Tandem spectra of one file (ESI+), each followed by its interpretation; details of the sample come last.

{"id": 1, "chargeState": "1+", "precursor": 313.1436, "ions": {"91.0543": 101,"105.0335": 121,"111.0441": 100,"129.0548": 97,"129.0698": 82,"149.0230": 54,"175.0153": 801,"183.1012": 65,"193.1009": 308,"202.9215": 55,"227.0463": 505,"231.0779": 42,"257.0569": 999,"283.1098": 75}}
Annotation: Tentative composition C19H21O4+. RT = 9.2 min

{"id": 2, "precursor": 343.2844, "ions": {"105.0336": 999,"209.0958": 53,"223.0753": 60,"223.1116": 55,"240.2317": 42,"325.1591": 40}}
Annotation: Tentative formulas, best first: C20H39O4+, score 0.36. RT = 9.5 min

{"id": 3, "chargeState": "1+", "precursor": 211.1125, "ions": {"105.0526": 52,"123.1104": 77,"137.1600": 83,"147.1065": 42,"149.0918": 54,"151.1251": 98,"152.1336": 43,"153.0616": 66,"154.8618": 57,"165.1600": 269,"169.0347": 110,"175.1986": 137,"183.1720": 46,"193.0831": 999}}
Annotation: Ion formula C15H15O+; adduct and structure open. This scan alone may not settle the call. Some main peaks are unassigned, so the spectrum may be mixed. RT = 9.7 min

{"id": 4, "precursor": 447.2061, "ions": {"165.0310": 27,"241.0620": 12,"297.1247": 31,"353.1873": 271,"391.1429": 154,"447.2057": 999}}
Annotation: Precursor loses C4H8 to 391.1429. Tentative formulas, best first: C21H37O6P2+, score 0.41. RT = 9.7 min

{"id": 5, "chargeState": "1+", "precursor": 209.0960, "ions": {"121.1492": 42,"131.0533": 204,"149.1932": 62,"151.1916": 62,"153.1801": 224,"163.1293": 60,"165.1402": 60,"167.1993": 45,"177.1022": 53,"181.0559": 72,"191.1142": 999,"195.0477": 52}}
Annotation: Ion formula C15H13O+; adduct and structure open. This scan alone may not settle the call. Some main peaks are unassigned, so the spectrum may be mixed. RT = 9.8 min

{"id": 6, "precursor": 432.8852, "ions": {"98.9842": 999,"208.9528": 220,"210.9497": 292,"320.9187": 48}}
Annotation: Likely inorganic or metal-containing ion. Estimated probability 0.80. RT = 9.9 min

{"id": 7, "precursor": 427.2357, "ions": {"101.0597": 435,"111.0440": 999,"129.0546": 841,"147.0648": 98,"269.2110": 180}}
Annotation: Tentative formulas, best first: C19H41O6P2+, score 0.57; C20H35N4O4S+, score 0.10. Top candidate: [M+H]+ of C19H40O6P2. Under C19H41O6P2+: main product ions: 269.2110 C16H29O3+, 129.0546 C6H9O3+, 111.0440 C6H7O2+, 101.0597 C5H9O2+. RT = 10.0 min

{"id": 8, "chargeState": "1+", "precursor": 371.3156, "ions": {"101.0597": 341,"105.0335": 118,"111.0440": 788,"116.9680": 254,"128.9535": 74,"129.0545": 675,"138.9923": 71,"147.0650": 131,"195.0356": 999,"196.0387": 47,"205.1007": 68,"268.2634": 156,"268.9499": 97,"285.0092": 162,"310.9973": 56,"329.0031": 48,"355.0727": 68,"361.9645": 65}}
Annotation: Ion formula C22H43O4+; adduct and structure open. Estimated probability 0.98. RT = 10.1 min.
Peak assignments: 101.0597: C5H9O2+; 105.0335: C7H5O+; 111.0440: C6H7O2+; 129.0545: C6H9O3+; 147.0650: C6H11O4+

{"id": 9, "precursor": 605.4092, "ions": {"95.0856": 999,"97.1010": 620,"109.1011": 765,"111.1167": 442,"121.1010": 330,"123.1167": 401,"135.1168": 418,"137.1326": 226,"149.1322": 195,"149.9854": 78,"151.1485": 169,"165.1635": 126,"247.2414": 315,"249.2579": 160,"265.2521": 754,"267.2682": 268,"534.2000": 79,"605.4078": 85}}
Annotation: Tentative formulas, best first: C32H61O8S+, score 0.64. Top candidate: [M+H]+ of C32H60O8S. Under C32H61O8S+: fragment formulas: 267.2682 C18H35O+, 265.2521 C18H33O+, 249.2579 C18H33+, 247.2414 C18H31+, 165.1635 C12H21+, 151.1485 C11H19+, 149.1322 C11H17+, 137.1326 C10H17+, 135.1168 C10H15+, 123.1167 C9H15+, 121.1010 C9H13+, 111.1167 C8H15+, 109.1011 C8H13+, 97.1010 C7H13+, 95.0856 C7H11+. RT = 10.2 min

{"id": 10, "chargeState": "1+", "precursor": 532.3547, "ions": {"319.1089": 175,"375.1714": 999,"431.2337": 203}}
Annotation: Tentative formulas, best first: C31H51NO4P+, score 0.35. RT = 10.2 min

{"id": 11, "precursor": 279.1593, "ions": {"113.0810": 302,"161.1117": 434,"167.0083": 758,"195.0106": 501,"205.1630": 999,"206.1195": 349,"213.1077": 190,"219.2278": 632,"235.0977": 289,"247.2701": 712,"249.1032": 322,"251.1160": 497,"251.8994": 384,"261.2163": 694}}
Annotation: Ion formula C16H23O4+; adduct and structure open. This scan alone may not settle the call. RT = 10.4 min

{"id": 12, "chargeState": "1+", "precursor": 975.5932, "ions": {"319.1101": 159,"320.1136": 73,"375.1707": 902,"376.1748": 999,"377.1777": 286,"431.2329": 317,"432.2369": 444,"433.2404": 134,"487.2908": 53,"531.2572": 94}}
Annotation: Tentative composition C58H87O8P2+. What was isolated is the M+2 isotope of that ion. RT = 10.5 min

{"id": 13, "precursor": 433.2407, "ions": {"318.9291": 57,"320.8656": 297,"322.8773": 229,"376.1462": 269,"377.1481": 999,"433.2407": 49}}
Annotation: Tentative composition C28H34ClN2+. Some main peaks are unassigned, so the spectrum may be mixed. RT = 11.1 min

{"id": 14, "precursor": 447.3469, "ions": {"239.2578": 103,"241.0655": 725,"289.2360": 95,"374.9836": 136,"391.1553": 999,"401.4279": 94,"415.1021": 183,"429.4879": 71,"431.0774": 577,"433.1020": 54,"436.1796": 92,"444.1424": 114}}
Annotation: Tentative composition C28H47O4+. RT = 11.1 min

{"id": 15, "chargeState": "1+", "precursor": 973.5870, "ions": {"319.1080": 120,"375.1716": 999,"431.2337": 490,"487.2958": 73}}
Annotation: Tentative composition C58H87O8P2+. Estimated probability 0.83. RT = 11.4 min.
Peak assignments: 375.1716: C21H28O4P+
Possible structures for C29H43O4P [2M+H]+ (probability): CC(C)(C)c1cc2c(c(C(C)(C)C)c1)OP(=O)(O)Oc1c(cc(C(C)(C)C)cc1C(C)(C)C)C2: 30%; not listed: 70%

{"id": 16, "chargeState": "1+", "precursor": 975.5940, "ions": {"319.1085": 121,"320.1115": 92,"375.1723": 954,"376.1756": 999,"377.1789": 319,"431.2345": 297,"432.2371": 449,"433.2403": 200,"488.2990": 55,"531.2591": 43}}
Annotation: Tentative composition C58H87O8P2+. What was isolated is the M+2 isotope of that ion. Estimated probability 0.71. RT = 11.5 min

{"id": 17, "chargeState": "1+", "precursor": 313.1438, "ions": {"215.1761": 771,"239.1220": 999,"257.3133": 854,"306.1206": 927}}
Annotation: Ion formula C19H21O4+; adduct and structure open. This scan alone may not settle the call. RT = 11.5 min

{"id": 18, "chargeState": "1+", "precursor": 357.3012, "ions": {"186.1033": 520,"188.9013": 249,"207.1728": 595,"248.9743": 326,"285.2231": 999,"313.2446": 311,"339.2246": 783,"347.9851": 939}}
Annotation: Tentative composition C21H41O4+. This scan alone may not settle the call. RT = 11.6 min

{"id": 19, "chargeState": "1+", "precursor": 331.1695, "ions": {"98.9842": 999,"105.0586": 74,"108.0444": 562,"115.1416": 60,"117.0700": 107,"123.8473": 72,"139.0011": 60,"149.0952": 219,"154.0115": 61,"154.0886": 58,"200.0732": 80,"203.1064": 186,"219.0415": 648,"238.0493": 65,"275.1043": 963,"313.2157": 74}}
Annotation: Small ions: 117.0700 C9H9+, 108.0444 C6H6NO+. RT = 12.4 min

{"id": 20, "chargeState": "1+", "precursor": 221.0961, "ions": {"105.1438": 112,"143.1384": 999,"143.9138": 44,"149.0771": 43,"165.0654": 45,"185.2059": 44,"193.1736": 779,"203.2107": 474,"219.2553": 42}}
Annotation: Ion formula C16H13O+; adduct and structure open. This scan alone may not settle the call. Some main peaks are unassigned, so the spectrum may be mixed. RT = 12.4 min

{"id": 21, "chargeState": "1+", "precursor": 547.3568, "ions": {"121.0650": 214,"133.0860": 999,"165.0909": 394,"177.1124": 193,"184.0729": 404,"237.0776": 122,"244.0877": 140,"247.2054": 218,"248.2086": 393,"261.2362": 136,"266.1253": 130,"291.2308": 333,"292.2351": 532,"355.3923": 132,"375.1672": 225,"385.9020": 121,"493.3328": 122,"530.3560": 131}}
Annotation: Small ions: 133.0860 C6H13O3+, 121.0650 C8H9O+. Tentative formulas, best first: C31H51N2O4S+, score 0.28. RT = 12.5 min

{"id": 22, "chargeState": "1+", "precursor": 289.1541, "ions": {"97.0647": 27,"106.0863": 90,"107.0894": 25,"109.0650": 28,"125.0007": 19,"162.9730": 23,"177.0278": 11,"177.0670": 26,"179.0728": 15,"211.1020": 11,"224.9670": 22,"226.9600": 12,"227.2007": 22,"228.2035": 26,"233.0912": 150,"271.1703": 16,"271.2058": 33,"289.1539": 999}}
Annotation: Ion formula C12H27NaO4P+; adduct and structure open. Another ion of the same compound would help confirm this. RT = 12.5 min

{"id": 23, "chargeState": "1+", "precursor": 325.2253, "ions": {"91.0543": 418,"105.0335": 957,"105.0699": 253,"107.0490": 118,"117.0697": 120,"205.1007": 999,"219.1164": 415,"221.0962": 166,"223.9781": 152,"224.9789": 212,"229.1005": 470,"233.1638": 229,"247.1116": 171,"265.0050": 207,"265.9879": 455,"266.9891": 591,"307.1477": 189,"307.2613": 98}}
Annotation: Small ions: 117.0697 C9H9+, 105.0699 C8H9+, 91.0543 C7H7+. RT = 12.6 min

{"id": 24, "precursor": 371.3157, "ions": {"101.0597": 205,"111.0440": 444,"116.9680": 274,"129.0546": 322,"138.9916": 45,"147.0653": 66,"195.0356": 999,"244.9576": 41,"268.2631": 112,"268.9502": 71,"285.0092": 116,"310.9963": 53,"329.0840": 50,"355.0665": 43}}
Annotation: Ion formula C22H43O4+; adduct and structure open. RT = 12.6 min

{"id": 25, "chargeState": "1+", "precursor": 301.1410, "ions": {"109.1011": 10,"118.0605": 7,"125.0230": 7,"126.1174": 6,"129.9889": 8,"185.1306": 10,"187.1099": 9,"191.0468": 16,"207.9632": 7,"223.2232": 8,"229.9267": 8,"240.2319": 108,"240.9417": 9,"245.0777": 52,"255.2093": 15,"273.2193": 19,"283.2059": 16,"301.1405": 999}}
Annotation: Ion formula C16H22NaO4+; adduct and structure open. Another ion of the same compound would help confirm this. RT = 12.6 min

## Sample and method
Source: Homo sapiens
Mass spectrometer: LTQ Orbitrap Velos
Sample: time: 7 h; extract: MPLEx chloroform/methanol, organic phase (lipids); method: lipidomics LC-MS/MS, positive mode, C18 column, LTQ Orbitrap Velos; treatment: mock infection; strain: Calu-3; material: cultured lung cells, lipid extract
Project: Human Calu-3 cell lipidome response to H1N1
